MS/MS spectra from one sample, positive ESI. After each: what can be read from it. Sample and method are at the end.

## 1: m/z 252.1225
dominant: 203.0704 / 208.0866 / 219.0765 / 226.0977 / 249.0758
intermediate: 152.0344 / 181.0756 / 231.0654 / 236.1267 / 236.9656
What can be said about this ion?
Reads as calcium adduct ion (CaC7H22N3O4+). Retention 499 s.

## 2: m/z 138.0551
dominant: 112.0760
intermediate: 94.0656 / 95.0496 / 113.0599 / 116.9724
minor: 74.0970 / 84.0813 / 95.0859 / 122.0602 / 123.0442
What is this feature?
Best ion formula, uncertain: C7H8NO2+. Some main peaks are unassigned, so the spectrum may be mixed. Retention 499 s.

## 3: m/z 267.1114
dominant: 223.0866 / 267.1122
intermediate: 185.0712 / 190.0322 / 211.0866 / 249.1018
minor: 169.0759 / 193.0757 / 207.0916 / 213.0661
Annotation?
Candidate ion formulas, none certain: C8H19N4O4S+ (77% of fragment height). Precursor loses H2O to 249.1018. Retention 502 s.

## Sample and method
Source: Streptomyces scabies
Mass spectrometer: Q Exactive
Sample: genotype: wild type; extract: methanol; medium: YMS
Dataset: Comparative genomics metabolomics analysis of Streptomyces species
